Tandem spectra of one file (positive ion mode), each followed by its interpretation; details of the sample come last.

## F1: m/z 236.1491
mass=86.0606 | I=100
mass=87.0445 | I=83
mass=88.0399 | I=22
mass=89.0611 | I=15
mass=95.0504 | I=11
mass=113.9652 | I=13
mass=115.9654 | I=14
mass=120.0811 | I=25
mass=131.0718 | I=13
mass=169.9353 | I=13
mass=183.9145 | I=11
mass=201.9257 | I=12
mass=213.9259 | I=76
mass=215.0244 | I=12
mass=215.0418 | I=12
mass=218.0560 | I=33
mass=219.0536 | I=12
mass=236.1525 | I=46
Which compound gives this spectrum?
Ion C10H22NO5+, likely [M+H]+ of C10H21NO5; structure open. Observed at 0.7 min.

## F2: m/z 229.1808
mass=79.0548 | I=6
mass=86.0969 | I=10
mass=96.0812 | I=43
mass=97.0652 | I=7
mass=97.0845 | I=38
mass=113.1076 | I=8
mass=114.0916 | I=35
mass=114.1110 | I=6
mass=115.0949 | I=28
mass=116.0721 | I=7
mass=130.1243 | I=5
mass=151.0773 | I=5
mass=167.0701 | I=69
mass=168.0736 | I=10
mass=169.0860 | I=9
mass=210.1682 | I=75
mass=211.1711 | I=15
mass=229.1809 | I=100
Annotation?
Small ions: 97.0652 C6H9O+. Observed at 0.9 min.

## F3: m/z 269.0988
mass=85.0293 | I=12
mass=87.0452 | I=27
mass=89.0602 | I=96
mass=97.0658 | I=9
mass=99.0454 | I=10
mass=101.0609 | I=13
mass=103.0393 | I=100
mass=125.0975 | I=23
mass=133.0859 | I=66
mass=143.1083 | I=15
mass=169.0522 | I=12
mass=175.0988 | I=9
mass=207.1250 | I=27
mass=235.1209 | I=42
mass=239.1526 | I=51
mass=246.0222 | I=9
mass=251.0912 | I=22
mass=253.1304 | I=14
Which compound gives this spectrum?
Small ions: 103.0393 C4H7O3+, 89.0602 C4H9O2+. Observed at 0.9 min.

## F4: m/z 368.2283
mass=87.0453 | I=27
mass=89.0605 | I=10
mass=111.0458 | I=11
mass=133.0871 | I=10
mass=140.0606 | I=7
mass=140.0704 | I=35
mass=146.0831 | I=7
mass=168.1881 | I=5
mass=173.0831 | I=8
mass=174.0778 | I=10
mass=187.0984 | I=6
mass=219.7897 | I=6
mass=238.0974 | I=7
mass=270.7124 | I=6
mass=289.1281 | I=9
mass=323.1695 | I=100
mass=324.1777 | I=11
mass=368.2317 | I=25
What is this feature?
Small ions: 140.0704 C7H10NO2+. Candidate ion formulas, none certain: C16H34NO8+, score 0.17. Observed at 1.5 min.

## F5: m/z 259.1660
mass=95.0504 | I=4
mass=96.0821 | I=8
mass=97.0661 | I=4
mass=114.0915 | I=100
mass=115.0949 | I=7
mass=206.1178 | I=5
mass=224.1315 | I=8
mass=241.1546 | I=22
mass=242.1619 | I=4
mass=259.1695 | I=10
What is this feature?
Mass differences fit H2O to 241.1546. Candidate ion formulas, none certain: C12H23N2O4+, score 0.70. If right, neutral C12H22N2O4, [M+H]+. Assuming C12H23N2O4+: fragment formulas: 241.1546 C12H21N2O3+, 206.1178 C12H16NO2+, 114.0915 C6H12NO+. Observed at 1.5 min.

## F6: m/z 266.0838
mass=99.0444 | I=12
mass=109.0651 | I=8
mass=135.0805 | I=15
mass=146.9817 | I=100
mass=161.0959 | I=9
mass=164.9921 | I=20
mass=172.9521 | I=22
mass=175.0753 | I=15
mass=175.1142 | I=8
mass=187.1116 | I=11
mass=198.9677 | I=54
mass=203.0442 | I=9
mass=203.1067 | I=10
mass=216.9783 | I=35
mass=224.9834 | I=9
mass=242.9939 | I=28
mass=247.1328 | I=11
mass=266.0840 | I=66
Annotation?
Ion formula probably C8H19NaO6P+. The selected precursor is its M+1 isotope peak. Observed at 1.6 min.

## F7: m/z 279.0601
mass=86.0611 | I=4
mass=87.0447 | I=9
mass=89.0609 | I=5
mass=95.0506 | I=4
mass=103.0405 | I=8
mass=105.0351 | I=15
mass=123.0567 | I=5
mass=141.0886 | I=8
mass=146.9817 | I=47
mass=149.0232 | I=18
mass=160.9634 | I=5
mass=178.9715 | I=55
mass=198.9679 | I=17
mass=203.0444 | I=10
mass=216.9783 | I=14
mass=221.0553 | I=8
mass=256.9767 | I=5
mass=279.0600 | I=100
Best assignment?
Ion C8H17NaO7P+, likely [M+Na]+ of C8H17O7P; structure open. Confidence 0.77. Observed at 1.7 min.
Candidates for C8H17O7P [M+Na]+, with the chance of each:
  CCCCOCCOP(=O)(O)OCC(=O)O (in silico) 0.10
  something else 0.90
Fragment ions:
  87.0447 = C4H7O2+ (C4H10NaO5P lost)
  141.0886 = C6H14NaO2+ (C2H3O5P lost)
  146.9817 = C2H5NaO4P+ (C6H12O3 lost)
  149.0232 = C8H5O3+ (H12NaO4P lost)
  178.9715 = C2H5NaO6P+ (C6H12O lost)
  203.0444 = C6H13NaO4P+ (C2H4O3 lost)
  221.0553 = C6H15NaO5P+ (C2H2O2 lost)
  279.0600 = C8H17NaO7P+ (precursor)

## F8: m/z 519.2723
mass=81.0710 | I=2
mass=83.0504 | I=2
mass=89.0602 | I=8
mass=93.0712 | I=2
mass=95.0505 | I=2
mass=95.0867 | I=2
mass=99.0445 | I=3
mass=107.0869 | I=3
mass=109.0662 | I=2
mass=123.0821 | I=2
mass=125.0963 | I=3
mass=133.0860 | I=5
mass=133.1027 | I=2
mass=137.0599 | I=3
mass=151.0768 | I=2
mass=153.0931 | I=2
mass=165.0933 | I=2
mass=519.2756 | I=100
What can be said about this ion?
Small ions: 125.0963 C8H13O+, 99.0445 C5H7O2+, 89.0602 C4H9O2+. Observed at 3.4 min.

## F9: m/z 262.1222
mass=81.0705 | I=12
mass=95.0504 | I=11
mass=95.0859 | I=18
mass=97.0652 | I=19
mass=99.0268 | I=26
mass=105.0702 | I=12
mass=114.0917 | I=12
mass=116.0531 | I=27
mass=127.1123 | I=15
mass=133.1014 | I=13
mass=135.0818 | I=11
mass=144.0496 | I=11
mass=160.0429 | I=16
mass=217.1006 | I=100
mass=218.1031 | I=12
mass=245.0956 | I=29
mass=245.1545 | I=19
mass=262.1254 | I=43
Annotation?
Mass differences fit NH3 to 245.0956, CH3NO to 217.1006. Candidate ion formulas, none certain: C10H20N3O3S+, score 0.52; C18H16NO+, score 0.48. If right, neutral C10H19N3O3S, [M+H]+. Assuming C10H20N3O3S+: fragments: 245.0956 C10H17N2O3S+, 217.1006 C9H17N2O2S+, 160.0429 C6H10NO2S+, 127.1123 C8H15O+, 116.0531 C5H10NS+, 114.0917 C6H12NO+, 105.0702 C8H9+, 99.0268 C5H7S+, 97.0652 C6H9O+, 95.0859 C7H11+, 81.0705 C6H9+. Observed at 3.4 min.

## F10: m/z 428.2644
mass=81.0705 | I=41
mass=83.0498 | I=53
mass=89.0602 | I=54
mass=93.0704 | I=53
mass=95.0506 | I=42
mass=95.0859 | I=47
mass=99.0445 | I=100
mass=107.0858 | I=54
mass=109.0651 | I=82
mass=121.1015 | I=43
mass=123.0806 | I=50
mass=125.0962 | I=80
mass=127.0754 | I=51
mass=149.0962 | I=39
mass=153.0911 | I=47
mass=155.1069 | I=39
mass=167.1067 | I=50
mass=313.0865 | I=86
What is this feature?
Ion formula probably C22H38NO7+. Confidence 0.86. Observed at 3.6 min.
Fragment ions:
  81.0705 = C6H9+
  83.0498 = C5H7O+
  89.0602 = C4H9O2+
  93.0704 = C7H9+
  95.0859 = C7H11+
  99.0445 = C5H7O2+
  107.0858 = C8H11+
  109.0651 = C7H9O+
  121.1015 = C9H13+
  123.0806 = C8H11O+
  125.0962 = C8H13O+
  127.0754 = C7H11O2+
  149.0962 = C10H13O+
  153.0911 = C9H13O2+
  155.1069 = C9H15O2+
  167.1067 = C10H15O2+

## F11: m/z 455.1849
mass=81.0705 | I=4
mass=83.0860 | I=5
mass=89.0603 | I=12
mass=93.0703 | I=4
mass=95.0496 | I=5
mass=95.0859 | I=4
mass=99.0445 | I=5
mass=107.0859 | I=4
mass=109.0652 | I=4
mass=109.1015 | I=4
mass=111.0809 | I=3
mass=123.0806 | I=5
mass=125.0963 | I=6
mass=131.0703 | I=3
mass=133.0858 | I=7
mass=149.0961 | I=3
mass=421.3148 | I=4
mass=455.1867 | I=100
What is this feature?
Small ions: 149.0961 C10H13O+, 131.0703 C6H11O3+, 125.0963 C8H13O+, 123.0806 C8H11O+, 111.0809 C7H11O+, 109.1015 C8H13+, 109.0652 C7H9O+, 107.0859 C8H11+, 99.0445 C5H7O2+, 95.0859 C7H11+, 95.0496 C6H7O+, 93.0703 C7H9+, 89.0603 C4H9O2+, 83.0860 C6H11+, 81.0705 C6H9+. Observed at 3.8 min.

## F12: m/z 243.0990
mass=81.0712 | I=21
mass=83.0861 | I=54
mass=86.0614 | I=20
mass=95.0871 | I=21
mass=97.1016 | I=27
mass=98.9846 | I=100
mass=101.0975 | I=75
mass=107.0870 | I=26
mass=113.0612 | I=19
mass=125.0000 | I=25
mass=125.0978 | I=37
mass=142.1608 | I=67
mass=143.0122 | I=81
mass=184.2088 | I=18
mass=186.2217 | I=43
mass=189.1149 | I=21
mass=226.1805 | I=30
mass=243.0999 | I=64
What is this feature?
Composition C13H16NaO3+; not identified further. This ion alone may not settle the call. Observed at 4.1 min.

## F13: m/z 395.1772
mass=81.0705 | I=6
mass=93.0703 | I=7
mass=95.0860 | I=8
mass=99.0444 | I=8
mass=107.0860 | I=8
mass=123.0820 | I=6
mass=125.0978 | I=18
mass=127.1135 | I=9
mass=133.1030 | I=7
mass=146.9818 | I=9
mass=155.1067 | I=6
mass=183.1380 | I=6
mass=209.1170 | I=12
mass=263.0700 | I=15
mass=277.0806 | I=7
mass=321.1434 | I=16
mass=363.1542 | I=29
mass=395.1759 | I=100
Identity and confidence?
Small ions: 155.1067 C9H15O2+, 107.0860 C8H11+, 99.0444 C5H7O2+, 95.0860 C7H11+, 93.0703 C7H9+, 81.0705 C6H9+. Observed at 4.3 min.

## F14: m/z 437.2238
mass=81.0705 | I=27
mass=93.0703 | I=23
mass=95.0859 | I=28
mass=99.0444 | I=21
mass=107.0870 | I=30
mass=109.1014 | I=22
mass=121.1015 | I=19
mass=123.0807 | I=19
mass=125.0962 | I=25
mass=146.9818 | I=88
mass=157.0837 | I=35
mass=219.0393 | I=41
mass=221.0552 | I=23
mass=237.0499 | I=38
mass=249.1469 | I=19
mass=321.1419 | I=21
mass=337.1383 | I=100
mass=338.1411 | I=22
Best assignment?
Small ions: 125.0962 C8H13O+, 123.0807 C8H11O+, 121.1015 C9H13+, 109.1014 C8H13+, 99.0444 C5H7O2+, 95.0859 C7H11+, 93.0703 C7H9+, 81.0705 C6H9+. Observed at 4.4 min.

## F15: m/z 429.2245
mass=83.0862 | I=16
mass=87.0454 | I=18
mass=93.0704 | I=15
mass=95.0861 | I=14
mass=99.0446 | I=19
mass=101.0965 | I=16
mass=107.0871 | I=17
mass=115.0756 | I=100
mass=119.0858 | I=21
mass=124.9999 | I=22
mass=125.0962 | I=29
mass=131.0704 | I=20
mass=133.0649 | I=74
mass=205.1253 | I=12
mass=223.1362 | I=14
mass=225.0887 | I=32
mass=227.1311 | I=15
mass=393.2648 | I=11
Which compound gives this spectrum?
Ion formula probably C23H34NaO6+. This ion alone may not settle the call. Confidence 0.61. Observed at 4.5 min.
Fragment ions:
  83.0862 = C6H11+
  93.0704 = C7H9+
  95.0861 = C7H11+
  99.0446 = C5H7O2+
  101.0965 = C6H13O+
  115.0756 = C6H11O2+
  119.0858 = C9H11+
  125.0962 = C8H13O+
  131.0704 = C6H11O3+
  133.0649 = C9H9O+
  225.0887 = C13H14NaO2+

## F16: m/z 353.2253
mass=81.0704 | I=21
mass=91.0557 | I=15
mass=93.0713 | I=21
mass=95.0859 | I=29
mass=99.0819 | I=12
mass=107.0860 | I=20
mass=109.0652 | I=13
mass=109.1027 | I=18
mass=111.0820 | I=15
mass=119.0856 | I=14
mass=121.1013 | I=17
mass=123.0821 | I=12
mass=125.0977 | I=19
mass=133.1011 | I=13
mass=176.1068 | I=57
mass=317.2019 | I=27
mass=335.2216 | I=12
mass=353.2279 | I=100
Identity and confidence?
Small ions: 121.1013 C9H13+, 119.0856 C9H11+, 109.0652 C7H9O+, 107.0860 C8H11+, 95.0859 C7H11+, 81.0704 C6H9+. Observed at 4.6 min.

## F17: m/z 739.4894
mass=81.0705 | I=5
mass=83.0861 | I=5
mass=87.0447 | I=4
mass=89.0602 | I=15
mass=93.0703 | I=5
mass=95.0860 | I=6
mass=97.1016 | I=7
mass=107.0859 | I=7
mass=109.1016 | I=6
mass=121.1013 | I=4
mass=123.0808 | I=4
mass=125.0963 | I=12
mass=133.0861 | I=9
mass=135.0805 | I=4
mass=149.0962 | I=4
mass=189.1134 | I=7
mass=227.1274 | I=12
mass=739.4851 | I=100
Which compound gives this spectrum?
Small ions: 149.0962 C10H13O+, 135.0805 C9H11O+, 125.0963 C8H13O+, 123.0808 C8H11O+, 121.1013 C9H13+, 109.1016 C8H13+, 107.0859 C8H11+, 97.1016 C7H13+, 95.0860 C7H11+, 93.0703 C7H9+, 89.0602 C4H9O2+, 87.0447 C4H7O2+, 83.0861 C6H11+, 81.0705 C6H9+. Observed at 5.1 min.

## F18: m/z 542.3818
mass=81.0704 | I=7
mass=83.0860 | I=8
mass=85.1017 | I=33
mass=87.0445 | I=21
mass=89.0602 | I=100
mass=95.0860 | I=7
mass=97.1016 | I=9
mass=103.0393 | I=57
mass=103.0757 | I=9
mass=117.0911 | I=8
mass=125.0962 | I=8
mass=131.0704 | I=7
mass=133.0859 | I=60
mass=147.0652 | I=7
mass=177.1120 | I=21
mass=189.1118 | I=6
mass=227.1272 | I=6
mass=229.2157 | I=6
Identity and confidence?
Small ions: 131.0704 C6H11O3+, 125.0962 C8H13O+, 117.0911 C6H13O2+, 103.0757 C5H11O2+, 103.0393 C4H7O3+, 97.1016 C7H13+, 95.0860 C7H11+, 89.0602 C4H9O2+, 87.0445 C4H7O2+, 85.1017 C6H13+, 83.0860 C6H11+, 81.0704 C6H9+. Observed at 5.3 min.

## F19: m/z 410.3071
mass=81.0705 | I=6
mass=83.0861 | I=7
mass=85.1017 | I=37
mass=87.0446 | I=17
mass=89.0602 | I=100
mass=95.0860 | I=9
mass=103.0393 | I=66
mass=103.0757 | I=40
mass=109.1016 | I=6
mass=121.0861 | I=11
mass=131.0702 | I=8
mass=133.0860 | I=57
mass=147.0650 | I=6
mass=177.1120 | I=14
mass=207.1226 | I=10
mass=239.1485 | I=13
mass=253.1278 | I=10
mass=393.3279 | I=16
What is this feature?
Small ions: 131.0702 C6H11O3+, 121.0861 C5H13O3+, 109.1016 C8H13+, 103.0757 C5H11O2+, 103.0393 C4H7O3+, 95.0860 C7H11+, 89.0602 C4H9O2+, 87.0446 C4H7O2+, 85.1017 C6H13+, 83.0861 C6H11+, 81.0705 C6H9+. Observed at 5.3 min.

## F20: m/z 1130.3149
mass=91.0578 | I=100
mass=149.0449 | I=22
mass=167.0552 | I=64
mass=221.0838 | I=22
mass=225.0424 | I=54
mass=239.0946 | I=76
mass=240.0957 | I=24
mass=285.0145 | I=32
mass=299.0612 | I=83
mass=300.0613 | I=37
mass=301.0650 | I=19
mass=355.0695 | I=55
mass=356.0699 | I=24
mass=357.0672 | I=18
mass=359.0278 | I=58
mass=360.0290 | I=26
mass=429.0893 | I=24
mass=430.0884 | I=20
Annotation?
Reads as siloxane background ion. Confidence 0.95. Observed at 6.7 min.

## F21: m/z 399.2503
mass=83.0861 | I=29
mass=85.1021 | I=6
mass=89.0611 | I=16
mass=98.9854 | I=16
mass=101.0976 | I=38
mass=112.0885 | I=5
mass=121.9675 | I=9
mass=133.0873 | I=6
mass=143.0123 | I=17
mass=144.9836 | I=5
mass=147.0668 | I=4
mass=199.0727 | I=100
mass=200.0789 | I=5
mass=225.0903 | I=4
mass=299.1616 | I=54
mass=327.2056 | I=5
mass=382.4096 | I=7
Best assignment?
Likely Tri(butoxyethyl)phosphate, CCCCOCCOP(=O)(OCCOCCCC)OCCOCCCC (C18H39O7P, [M+H]+). A better scan would help confirm this. Confidence 0.85. Observed at 7.3 min.
Candidates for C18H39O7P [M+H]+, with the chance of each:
  Tri(butoxyethyl)phosphate, CCCCOCCOP(=O)(OCCOCCCC)OCCOCCCC 0.85
  something else 0.15
Fragment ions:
  83.0861 = C6H11+
  85.1021 = C6H13+
  199.0727 = C6H16O5P+
  299.1616 = C12H28O6P+ (*OP(=O)(OCCOCCCC)OCCOCCCC)

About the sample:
Listed for the study as a whole: Homo sapiens, environmental samples
Acquired on: Orbitrap (Q-Exactive)
Preparation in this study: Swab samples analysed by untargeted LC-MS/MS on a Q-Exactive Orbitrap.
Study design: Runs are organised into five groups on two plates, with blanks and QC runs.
Material: swab
Repository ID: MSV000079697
